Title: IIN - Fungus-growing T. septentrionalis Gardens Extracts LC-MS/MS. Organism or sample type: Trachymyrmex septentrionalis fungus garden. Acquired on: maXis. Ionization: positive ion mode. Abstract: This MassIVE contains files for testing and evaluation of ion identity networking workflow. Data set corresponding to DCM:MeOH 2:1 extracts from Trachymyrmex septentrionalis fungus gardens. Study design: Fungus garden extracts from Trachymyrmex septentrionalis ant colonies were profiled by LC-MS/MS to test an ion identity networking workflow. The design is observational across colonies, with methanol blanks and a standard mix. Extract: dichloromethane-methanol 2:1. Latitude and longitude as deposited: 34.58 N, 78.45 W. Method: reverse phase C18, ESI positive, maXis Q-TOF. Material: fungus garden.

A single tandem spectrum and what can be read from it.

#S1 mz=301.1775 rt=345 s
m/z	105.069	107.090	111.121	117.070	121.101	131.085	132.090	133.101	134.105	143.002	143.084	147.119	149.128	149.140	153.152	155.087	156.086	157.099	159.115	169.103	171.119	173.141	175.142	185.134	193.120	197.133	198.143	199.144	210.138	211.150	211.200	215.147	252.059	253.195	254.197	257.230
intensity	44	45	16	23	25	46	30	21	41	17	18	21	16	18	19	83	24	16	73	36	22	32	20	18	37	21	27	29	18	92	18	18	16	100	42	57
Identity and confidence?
Peaks explained: 211.150 C16H19+, 159.115 C12H15+, 155.087 C12H11+, 131.085 C10H11+. Ion formula probably C19H25O3+. Some main peaks are unassigned, so the spectrum may be mixed.
